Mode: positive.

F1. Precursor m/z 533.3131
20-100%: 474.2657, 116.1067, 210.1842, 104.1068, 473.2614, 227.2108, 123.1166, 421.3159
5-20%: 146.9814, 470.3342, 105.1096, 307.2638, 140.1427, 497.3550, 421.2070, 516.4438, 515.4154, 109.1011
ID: Fragments with one fitting formula: 140.1427 C9H18N+, 123.1166 C9H15+, 109.1011 C8H13+, 104.1068 C5H14NO+. Often a marker: 104.1068 (choline); isomers are possible. Retention 1355 s.

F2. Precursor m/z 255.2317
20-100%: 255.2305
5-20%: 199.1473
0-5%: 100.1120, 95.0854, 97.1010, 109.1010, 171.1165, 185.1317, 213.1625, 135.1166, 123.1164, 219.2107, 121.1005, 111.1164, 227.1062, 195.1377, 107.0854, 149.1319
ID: Best ion formula, uncertain: C16H31O2+. Retention 1364 s.

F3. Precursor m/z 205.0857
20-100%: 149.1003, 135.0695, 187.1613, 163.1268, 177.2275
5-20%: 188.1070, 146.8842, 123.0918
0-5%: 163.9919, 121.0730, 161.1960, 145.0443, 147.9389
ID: Composition C12H13O3+; not identified further. This scan alone may not settle the call. Some main peaks are unassigned, so the spectrum may be mixed. Retention 1366 s.

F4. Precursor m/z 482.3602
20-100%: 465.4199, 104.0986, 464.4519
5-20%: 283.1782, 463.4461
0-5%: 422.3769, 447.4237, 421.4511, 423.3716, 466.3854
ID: Composition C24H53NO6P+; not identified further. This scan alone may not settle the call. Some main peaks are unassigned, so the spectrum may be mixed. Retention 1368 s.

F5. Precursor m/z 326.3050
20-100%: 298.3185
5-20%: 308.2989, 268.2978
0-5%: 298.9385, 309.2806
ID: Composition C20H40NO2+; not identified further. This scan alone may not settle the call. Some main peaks are unassigned, so the spectrum may be mixed. Retention 1373 s.

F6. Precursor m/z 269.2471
20-100%: 269.2466 [precursor], 219.2101 [C16H27+ (loss of CH6O2)], 237.2206 [C16H29O+ (loss of CH4O)], 251.2362 [C17H31O+ (loss of H2O)], 149.1320, 135.1164 [C10H15+ (loss of C7H18O2)], 97.1011 [C7H13+ (loss of C10H20O2)]
5-20%: 109.1010 [C8H13+ (loss of C9H20O2)], 163.1477, 95.0854 [C7H11+ (loss of C10H22O2)], 121.1009 [C9H13+ (loss of C8H20O2)], 123.1166 [C9H15+ (loss of C8H18O2)], 111.1166 [C8H15+ (loss of C9H18O2)], 137.1321 [C10H17+ (loss of C7H16O2)], 125.0958 [C8H13O+ (loss of C9H20O)], 139.1114 [C9H15O+ (loss of C8H18O)], 107.0853 [C8H11+ (loss of C9H22O2)], 153.1268 [C10H17O+ (loss of C7H16O)]
ID: Likely formula C17H32O2 ([M+H]+, ion C17H33O2+). Likely class: Fatty Acyls. Retention 1388 s.

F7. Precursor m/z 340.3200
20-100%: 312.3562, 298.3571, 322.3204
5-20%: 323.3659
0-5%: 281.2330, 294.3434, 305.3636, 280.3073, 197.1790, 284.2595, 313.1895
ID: Composition C21H42NO2+; not identified further. This scan alone may not settle the call. Some main peaks are unassigned, so the spectrum may be mixed. Retention 1400 s.

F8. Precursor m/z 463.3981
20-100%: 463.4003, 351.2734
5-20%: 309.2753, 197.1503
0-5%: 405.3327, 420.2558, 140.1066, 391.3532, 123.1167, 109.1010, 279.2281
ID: Ranked ion formulas (unconfirmed): C27H51N4O2+ 0.17. Retention 1405 s.

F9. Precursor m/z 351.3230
20-100%: 351.3225 [precursor], 239.1975 [C11H23N6+ (loss of C8H16)]
5-20%: 127.0725
0-5%: 109.1011 [C8H13+], 123.1167, 95.0855, 151.1480
ID: Likely formula C19H38N6 ([M+H]+, ion C19H39N6+). Retention 1418 s.
Possible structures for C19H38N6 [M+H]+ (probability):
- CC(C)(C)CC(C)(C)Nc1nc(N)nc(NC(C)(C)CC(C)(C)C)n1 (in silico): 18%
- not listed: 82%

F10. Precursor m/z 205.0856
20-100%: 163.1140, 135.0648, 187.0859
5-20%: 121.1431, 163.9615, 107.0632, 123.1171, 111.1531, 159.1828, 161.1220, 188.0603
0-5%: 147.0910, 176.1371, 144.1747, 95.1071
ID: Composition C12H13O3+; not identified further. This scan alone may not settle the call. Some main peaks are unassigned, so the spectrum may be mixed. Retention 1430 s.

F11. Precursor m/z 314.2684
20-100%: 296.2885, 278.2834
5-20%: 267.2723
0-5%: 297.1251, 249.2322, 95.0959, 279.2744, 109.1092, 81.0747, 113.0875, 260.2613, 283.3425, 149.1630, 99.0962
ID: Best ion formula, uncertain: C18H36NO3+. Some main peaks are unassigned, so the spectrum may be mixed. Retention 1451 s.

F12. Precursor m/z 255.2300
20-100%: 255.2302 [precursor]
5-20%: 195.1371, 97.1010 [C7H13+ (loss of C9H18O2)], 100.1119, 109.1010 [C8H13+ (loss of C8H18O2)], 95.0854 [C7H11+ (loss of C9H20O2)], 111.1164 [C8H15+ (loss of C8H16O2)]
0-5%: 123.1165 [C9H15+ (loss of C7H16O2)], 149.1319, 219.2102 [C16H27+ (loss of 2 H2O)], 135.1164 [C10H15+ (loss of C6H16O2)], 199.1476, 125.0958 [C8H13O+ (loss of C8H18O)], 121.1008 [C9H13+ (loss of C7H18O2)], 237.2217 [C16H29O+ (loss of H2O)], 163.1472, 137.1320 [C10H17+ (loss of C6H14O2)], 107.0853 [C8H11+ (loss of C8H20O2)]
ID: Composition C16H31O2+; not identified further. Retention 1457 s.

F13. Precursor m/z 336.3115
20-100%: 336.3111 [precursor], 224.1862 [C11H22N5+ (loss of C8H16)], 112.0616
ID: [M+H]+ of C19H37N5; best candidate, uncertain: CC(C)(C)CC(C)(C)Nc1ncnc(NC(C)(C)CC(C)(C)C)n1. Likely class: Triazines. Retention 1466 s.
Possible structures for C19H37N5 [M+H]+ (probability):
- CC(C)(C)CC(C)(C)Nc1ncnc(NC(C)(C)CC(C)(C)C)n1: 51%
- 2-N,4-N-bis(2-ethylhexyl)-1,3,5-triazine-2,4-diamine, CCCCC(CC)CNc1ncnc(NCC(CC)CCCC)n1: 6%
- CCC(C)(C)C(C)(C)Nc1ncnc(NC(C)(C)C(C)(C)CC)n1: 3%
- not listed: 40%

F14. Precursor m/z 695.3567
20-100%: 102.1275 [C6H16N+], 369.1812, 184.0728 [C5H15NO4P+], 639.2822
5-20%: 311.2932 [C20H39O2+], 313.1188, 181.0251, 133.0851, 583.2191, 115.0747 [C6H11O2+], 271.1093
0-5%: 185.0750, 215.2276, 123.0424, 408.6976, 310.7287, 215.0479
ID: Best ion formula, uncertain: C35H57N2O8P2+. This ion alone may not settle the call. Retention 1473 s.

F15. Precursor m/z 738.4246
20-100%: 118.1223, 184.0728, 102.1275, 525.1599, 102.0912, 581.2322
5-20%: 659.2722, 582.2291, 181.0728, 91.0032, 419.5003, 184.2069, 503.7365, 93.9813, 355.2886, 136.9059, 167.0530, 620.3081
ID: Fragments with one fitting formula: 118.1223 C6H16NO+, 102.1275 C6H16N+. Retention 1487 s.

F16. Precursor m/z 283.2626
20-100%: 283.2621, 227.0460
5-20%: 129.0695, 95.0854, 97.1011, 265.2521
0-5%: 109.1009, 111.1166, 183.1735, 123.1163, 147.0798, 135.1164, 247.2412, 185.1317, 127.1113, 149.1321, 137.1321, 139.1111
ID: Likely formula C18H34O2 ([M+H]+, ion C18H35O2+). Retention 1503 s.

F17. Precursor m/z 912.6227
20-100%: 227.1996 [C14H27O2+], 171.1373 [C10H19O2+]
5-20%: 309.2777 [C20H37O2+]
0-5%: 199.1685 [C12H23O2+], 111.0437, 155.0698, 133.0855, 99.0438
ID: Best ion formula, uncertain: C46H90NO16+. Retention 1517 s.

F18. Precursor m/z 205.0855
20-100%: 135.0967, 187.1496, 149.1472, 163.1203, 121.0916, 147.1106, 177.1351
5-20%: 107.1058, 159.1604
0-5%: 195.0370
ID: Composition C12H13O3+; not identified further. This scan alone may not settle the call. Some main peaks are unassigned, so the spectrum may be mixed. Retention 1526 s.

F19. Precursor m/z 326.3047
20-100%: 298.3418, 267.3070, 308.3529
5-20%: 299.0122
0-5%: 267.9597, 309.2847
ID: Best ion formula, uncertain: C20H40NO2+. Some main peaks are unassigned, so the spectrum may be mixed. Retention 1531 s.

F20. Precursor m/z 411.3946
20-100%: 327.0770, 123.1165 [C9H15+], 109.1009 [C8H13+], 95.0856 [C7H11+], 149.0591, 111.1165 [C8H15+], 97.1009 [C7H13+], 369.1208, 393.3548, 256.2641 [C16H34NO+ (loss of C9H17NO)], 138.1277 [C9H16N+], 135.0804 [C9H11O+], 140.1063 [C8H14NO+], 137.1321 [C10H17+], 323.1808, 156.1373 [C9H18NO+], 151.1478 [C11H19+]
5-20%: 121.1014 [C9H13+]
ID: Best ion formula, uncertain: C25H51N2O2+. This scan alone may not settle the call. Retention 1532 s.

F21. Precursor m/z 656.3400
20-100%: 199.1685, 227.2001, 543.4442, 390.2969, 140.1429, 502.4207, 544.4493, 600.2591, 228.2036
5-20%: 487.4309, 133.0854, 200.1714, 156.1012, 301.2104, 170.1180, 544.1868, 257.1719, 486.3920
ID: Fragments with one fitting formula: 170.1180 C9H16NO2+, 140.1429 C9H18N+. Retention 1547 s.

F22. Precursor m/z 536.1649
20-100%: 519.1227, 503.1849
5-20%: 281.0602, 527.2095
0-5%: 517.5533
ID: Reads as siloxane background ion. This scan alone may not settle the call. Retention 1549 s.

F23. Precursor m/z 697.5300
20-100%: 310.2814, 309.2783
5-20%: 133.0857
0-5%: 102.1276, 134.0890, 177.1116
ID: Best ion formula, uncertain: C36H74NO11+. What was isolated is the M+1 isotope of that ion. Retention 1552 s.

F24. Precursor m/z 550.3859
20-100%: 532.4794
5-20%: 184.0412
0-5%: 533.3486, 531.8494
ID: Best ion formula, uncertain: C28H57NO7P+. Some main peaks are unassigned, so the spectrum may be mixed. Retention 1563 s.

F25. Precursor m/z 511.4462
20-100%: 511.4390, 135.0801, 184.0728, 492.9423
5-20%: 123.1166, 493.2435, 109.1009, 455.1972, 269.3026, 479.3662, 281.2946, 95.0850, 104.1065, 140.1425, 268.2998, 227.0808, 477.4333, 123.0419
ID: Fragments with one fitting formula: 140.1425 C9H18N+, 123.1166 C9H15+, 109.1009 C8H13+, 104.1065 C5H14NO+, 95.0850 C7H11+. Often a marker: 104.1065 (choline); isomers are possible. Retention 1564 s.

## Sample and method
Organism or sample type: Homo sapiens
MS platform: LTQ Orbitrap Velos
Preparation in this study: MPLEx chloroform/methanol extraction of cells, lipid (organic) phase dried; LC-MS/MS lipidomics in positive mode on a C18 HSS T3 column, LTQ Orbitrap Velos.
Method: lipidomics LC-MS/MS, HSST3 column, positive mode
Time: 48 h
Material: primary lung fibroblasts
Treatment: mock infection (control)
Study: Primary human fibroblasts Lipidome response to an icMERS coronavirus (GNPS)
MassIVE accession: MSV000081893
